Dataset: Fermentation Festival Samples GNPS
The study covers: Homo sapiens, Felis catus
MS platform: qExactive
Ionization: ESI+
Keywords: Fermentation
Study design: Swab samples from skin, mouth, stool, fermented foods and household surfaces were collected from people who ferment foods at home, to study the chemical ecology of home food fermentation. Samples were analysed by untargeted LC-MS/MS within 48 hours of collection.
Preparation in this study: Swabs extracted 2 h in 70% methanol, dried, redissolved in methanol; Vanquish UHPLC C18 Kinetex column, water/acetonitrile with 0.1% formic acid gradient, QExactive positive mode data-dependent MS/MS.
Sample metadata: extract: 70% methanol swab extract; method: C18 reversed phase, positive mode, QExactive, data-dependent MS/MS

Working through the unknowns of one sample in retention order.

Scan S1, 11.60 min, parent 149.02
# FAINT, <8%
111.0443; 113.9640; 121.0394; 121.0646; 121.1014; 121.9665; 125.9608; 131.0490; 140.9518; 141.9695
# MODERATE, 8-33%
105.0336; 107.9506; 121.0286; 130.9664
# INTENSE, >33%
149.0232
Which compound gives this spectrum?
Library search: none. No confident formula.

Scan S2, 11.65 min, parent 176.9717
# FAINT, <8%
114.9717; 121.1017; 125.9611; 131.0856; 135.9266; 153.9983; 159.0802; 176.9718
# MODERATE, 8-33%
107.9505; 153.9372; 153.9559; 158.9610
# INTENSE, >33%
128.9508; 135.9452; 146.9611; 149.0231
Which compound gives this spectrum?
Likely inorganic or metal-containing ion. (p = 0.80)

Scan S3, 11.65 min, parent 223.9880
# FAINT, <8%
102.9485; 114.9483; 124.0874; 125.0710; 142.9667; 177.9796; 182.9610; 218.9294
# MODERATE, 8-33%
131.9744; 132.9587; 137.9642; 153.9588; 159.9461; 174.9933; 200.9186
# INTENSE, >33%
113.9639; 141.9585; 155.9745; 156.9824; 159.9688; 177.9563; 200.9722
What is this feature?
Likely inorganic or metal-containing ion. (p = 0.80)

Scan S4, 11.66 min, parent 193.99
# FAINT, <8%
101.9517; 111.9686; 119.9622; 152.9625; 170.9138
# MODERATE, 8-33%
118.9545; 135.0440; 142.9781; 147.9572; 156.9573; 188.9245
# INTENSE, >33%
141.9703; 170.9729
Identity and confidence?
Likely inorganic or metal-containing ion. (p = 0.80)

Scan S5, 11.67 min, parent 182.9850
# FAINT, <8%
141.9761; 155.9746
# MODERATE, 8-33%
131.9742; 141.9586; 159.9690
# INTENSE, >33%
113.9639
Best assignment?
Likely inorganic or metal-containing ion. (p = 0.80)

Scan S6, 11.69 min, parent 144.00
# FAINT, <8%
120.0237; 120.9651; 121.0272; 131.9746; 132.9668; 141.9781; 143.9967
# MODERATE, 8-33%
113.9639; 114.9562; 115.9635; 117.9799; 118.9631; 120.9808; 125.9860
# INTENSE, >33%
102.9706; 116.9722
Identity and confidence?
Likely inorganic or metal-containing ion. (p = 0.80)

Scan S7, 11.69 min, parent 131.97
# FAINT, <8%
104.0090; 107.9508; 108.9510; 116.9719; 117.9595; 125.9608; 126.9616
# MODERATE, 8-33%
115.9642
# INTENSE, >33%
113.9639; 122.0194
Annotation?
Likely inorganic or metal-containing ion. (p = 0.80)

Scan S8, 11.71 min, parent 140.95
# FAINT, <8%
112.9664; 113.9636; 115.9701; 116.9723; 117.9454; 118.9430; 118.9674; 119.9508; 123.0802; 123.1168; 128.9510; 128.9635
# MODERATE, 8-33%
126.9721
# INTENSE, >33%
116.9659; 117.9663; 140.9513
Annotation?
Likely inorganic or metal-containing ion. (p = 0.80)

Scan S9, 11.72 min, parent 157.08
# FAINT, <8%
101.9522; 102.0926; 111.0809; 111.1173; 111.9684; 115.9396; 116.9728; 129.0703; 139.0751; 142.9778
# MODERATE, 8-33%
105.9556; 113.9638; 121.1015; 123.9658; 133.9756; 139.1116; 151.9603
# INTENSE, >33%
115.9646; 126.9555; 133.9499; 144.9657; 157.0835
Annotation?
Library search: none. No confident formula.

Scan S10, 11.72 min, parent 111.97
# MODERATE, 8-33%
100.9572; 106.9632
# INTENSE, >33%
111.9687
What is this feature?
Likely inorganic or metal-containing ion. A better scan would help confirm this. (p = 0.78)

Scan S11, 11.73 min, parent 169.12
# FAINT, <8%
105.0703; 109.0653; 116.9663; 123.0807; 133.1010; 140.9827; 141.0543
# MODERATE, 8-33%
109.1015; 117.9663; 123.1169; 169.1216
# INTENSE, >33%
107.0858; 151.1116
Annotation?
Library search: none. No confident formula.

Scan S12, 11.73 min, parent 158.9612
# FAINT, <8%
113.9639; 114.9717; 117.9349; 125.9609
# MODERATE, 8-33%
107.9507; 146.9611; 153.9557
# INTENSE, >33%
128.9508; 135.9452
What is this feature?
Likely inorganic or metal-containing ion. (p = 0.80)

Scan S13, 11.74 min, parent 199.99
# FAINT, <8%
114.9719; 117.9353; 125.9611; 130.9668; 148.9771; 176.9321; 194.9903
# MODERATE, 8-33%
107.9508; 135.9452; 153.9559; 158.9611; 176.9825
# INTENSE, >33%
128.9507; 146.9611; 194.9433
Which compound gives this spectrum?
Likely inorganic or metal-containing ion. (p = 0.80)

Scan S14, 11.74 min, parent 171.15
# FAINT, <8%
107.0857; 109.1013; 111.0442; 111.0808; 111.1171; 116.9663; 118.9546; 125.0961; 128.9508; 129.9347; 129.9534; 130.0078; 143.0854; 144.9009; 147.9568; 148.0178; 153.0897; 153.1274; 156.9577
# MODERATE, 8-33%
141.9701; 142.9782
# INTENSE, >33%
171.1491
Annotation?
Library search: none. No confident formula. Fragments with one fitting formula: 125.0961 C8H13O+, 111.1171 C8H15+, 111.0808 C7H11O+, 109.1013 C8H13+.

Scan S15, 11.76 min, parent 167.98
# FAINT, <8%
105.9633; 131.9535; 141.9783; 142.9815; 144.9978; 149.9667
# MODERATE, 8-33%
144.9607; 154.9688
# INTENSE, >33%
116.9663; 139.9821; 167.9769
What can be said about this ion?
Likely inorganic or metal-containing ion. (p = 0.80)
